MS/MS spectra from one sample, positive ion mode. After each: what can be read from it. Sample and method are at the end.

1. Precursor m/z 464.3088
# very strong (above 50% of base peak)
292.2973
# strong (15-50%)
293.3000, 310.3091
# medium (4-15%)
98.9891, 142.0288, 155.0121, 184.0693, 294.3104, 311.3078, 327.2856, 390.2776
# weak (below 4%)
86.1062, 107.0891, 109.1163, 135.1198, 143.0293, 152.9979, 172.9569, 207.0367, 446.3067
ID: Ion formula C23H47NO6P+; adduct and structure open. A better scan would help confirm this. Elutes at 411 s.

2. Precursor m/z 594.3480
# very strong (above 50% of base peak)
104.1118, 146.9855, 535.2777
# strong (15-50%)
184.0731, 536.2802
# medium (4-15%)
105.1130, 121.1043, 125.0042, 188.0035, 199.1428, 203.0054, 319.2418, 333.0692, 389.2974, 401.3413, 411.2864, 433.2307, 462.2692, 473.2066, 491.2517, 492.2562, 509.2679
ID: Tentative composition C30H54NNaO7P+. Elutes at 411 s.

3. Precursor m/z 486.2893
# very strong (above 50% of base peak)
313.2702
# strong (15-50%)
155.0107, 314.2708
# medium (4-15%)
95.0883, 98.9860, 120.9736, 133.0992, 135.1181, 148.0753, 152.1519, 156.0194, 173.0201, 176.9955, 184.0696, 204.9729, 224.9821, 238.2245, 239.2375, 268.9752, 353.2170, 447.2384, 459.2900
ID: Tentative composition C23H46NNaO6P+. A better scan would help confirm this. Elutes at 415 s.

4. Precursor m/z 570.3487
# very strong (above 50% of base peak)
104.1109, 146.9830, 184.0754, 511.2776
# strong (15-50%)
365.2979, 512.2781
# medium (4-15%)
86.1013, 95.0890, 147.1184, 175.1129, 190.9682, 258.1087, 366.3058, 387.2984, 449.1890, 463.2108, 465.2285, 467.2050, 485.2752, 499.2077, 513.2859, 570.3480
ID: Ion formula C28H54NNaO7P+; adduct and structure open. Elutes at 417 s.

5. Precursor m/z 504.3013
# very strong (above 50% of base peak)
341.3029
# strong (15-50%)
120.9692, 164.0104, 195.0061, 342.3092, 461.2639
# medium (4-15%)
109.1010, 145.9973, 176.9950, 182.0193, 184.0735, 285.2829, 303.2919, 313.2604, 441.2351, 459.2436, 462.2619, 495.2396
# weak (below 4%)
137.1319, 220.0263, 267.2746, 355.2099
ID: Ion formula C23H48NNaO7P+; adduct and structure open. Elutes at 422 s.

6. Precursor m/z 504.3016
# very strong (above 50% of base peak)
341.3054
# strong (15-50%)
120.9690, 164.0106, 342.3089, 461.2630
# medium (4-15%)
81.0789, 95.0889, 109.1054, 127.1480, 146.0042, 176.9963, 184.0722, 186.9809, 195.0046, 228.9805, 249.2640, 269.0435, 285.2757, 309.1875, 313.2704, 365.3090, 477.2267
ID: Ion formula C23H48NNaO7P+; adduct and structure open. Elutes at 424 s.

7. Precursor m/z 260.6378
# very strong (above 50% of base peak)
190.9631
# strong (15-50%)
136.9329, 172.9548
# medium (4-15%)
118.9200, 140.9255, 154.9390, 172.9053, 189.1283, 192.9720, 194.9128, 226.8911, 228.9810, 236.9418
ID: Likely inorganic or metal-containing ion. A better scan would help confirm this. Estimated probability 0.78. Elutes at 424 s.

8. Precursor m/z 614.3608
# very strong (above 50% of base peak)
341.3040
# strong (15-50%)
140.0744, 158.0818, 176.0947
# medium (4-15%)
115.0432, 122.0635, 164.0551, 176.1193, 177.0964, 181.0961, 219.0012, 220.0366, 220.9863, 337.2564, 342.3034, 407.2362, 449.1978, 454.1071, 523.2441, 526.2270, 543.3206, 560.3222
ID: Tentative composition C28H57NO11P+. Another ion of the same compound would help confirm this. Elutes at 424 s.

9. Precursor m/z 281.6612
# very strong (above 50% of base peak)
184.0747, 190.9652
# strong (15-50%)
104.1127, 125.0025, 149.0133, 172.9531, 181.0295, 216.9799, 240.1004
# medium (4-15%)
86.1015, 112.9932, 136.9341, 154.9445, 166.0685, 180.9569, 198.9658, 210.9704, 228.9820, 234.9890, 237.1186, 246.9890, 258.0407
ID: Likely inorganic or metal-containing ion. A better scan would help confirm this. Estimated probability 0.78. Elutes at 427 s.

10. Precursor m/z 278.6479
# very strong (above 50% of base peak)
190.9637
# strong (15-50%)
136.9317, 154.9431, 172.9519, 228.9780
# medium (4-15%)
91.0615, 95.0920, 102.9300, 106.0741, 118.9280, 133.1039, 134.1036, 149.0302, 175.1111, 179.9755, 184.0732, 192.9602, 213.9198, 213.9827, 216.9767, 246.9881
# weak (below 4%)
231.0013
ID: Likely inorganic or metal-containing ion. A better scan would help confirm this. Estimated probability 0.78. Elutes at 430 s.

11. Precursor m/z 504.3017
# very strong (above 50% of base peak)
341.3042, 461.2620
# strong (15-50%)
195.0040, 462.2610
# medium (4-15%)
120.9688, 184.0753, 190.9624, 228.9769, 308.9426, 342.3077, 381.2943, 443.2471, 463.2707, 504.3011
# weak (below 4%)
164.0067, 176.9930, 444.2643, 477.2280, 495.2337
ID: Tentatively the lipid LPE 18:0 (C23H48NO7P, [M+Na]+). Elutes at 431 s.

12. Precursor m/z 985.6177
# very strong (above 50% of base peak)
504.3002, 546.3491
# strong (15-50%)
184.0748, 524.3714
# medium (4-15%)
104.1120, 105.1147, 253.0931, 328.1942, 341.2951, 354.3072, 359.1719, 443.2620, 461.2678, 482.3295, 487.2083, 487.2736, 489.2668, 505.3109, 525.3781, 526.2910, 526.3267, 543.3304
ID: Tentative composition C46H96N2NaO14P2+. A better scan would help confirm this. Estimated probability 0.69. Elutes at 432 s.
Assigned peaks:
  504.3002 = C23H49NNaO5P2+
  543.3304 = C25H52O10P+

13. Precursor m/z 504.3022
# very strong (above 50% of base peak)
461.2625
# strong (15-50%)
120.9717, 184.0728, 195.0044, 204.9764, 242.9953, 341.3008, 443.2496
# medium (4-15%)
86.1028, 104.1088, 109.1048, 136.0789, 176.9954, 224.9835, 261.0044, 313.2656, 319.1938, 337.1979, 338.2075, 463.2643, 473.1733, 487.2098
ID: Ion formula C23H48NNaO7P+; adduct and structure open. Elutes at 436 s.

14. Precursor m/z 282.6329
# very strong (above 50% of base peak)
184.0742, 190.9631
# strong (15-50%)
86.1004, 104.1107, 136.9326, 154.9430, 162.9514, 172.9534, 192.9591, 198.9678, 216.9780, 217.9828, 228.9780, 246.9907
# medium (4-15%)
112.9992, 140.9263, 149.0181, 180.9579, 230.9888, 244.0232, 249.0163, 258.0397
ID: Likely inorganic or metal-containing ion. A better scan would help confirm this. Estimated probability 0.78. Elutes at 440 s.

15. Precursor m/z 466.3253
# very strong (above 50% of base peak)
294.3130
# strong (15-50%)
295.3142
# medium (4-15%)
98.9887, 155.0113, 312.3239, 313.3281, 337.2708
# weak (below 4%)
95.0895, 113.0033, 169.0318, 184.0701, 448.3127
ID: Ion formula C23H49NO6P+; adduct and structure open. A better scan would help confirm this. Elutes at 442 s.

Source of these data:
Species: Mus musculus
Mass spectrometer: maXis 4G
Sample: material: ileum; treatment: PLT bile acid gavage; extract: methanol-water (7:3)
Study: Bile acids gavage experiment
Accession: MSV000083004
